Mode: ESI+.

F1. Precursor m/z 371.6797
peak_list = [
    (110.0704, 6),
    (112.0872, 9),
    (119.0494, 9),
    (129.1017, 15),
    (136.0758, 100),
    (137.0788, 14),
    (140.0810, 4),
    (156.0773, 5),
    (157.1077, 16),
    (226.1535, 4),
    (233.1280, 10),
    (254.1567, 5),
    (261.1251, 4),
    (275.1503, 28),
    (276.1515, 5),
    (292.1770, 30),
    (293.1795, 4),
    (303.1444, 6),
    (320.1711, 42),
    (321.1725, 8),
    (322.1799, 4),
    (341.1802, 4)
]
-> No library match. Formula: undetermined. Low-mass fragments fit 157.1077 C6H13N4O+, 136.0758 C8H10NO+, 110.0704 C5H8N3+. Retention time: 3.7 min.

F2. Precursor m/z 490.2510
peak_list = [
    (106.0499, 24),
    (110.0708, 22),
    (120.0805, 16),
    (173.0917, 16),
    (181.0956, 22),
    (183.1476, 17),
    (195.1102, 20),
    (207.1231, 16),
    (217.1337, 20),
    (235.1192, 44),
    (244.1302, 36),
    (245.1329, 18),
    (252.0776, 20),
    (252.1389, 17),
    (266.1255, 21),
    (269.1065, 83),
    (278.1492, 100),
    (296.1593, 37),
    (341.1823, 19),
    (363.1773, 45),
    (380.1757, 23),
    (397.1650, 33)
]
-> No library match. Formula: undetermined. Low-mass fragments fit 173.0917 C7H13N2O3+, 120.0805 C8H10N+, 110.0708 C5H8N3+, 106.0499 C3H8NO3+. Retention time: 3.8 min.

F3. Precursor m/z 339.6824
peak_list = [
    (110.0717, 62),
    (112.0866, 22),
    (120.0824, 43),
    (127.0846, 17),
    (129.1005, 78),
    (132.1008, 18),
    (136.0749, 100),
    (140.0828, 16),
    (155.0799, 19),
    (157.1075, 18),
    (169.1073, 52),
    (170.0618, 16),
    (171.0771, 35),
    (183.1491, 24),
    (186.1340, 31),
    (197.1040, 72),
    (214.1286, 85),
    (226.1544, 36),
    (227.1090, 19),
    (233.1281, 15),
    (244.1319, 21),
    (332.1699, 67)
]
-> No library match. Formula: undetermined. Low-mass fragments fit 112.0866 C5H10N3+. Retention time: 3.9 min.

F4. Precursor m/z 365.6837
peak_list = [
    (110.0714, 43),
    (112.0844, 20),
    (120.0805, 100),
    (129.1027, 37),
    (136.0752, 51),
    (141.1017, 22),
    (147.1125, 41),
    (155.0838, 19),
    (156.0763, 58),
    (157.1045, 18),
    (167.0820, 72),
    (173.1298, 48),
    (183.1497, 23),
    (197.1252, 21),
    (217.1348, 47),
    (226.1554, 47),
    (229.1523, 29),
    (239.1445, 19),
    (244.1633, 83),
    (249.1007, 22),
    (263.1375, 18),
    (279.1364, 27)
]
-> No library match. Formula: undetermined. Low-mass fragments fit 156.0763 C6H10N3O2+, 147.1125 C6H15N2O2+, 129.1027 C6H13N2O+, 120.0805 C8H10N+. Retention time: 4.1 min.

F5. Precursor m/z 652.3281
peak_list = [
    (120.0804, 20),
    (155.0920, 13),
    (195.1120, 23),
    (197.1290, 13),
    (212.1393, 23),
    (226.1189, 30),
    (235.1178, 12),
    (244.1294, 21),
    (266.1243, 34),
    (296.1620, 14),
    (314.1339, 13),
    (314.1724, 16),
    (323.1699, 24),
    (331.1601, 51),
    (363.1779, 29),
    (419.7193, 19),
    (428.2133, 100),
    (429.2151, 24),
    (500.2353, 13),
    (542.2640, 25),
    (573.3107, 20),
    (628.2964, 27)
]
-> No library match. Formula: undetermined. Low-mass fragments fit 155.0920 C6H11N4O+, 120.0804 C8H10N+. Retention time: 4.2 min.

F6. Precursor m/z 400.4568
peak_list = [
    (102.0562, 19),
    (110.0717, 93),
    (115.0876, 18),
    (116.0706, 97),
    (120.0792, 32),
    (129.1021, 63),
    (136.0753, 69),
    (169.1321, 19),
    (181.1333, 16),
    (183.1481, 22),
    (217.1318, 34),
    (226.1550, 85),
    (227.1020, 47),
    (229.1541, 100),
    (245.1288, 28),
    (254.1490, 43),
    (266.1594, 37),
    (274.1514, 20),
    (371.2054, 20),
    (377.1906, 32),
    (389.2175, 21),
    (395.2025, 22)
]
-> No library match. Formula: undetermined. Low-mass fragments fit 129.1021 C6H13N2O+, 116.0706 C5H10NO2+. Retention time: 4.2 min.

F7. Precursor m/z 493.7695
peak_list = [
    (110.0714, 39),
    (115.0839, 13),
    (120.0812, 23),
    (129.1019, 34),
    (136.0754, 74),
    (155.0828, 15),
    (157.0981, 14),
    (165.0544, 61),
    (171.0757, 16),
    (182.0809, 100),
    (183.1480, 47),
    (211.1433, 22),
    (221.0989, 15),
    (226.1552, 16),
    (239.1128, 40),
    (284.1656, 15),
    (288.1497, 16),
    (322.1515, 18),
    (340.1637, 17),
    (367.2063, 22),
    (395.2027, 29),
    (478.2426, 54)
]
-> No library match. Formula: undetermined. Low-mass fragments fit 171.0757 C7H11N2O3+, 129.1019 C6H13N2O+, 120.0812 C8H10N+. Retention time: 4.2 min.

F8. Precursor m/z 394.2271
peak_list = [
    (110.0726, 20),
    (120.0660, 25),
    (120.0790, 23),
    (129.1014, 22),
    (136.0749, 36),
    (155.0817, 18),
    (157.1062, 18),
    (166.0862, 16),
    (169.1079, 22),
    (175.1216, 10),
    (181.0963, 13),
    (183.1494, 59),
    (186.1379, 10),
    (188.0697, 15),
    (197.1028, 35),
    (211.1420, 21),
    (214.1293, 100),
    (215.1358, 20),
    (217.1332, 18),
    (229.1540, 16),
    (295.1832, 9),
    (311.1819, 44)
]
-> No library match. Formula: undetermined. Low-mass fragments fit 169.1079 C7H13N4O+, 120.0660 C4H10NO3+. Retention time: 4.3 min.

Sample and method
Organism or sample type: Cutibacterium acnes
MS platform: maXis
Method: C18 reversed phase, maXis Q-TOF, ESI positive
Treatment: monoculture
Strain: KPA171202
Medium: BHI with XAD16
Material: culture XAD16 extract
Extract: methanol-water (4:1)
Setting: anaerobic
Dataset: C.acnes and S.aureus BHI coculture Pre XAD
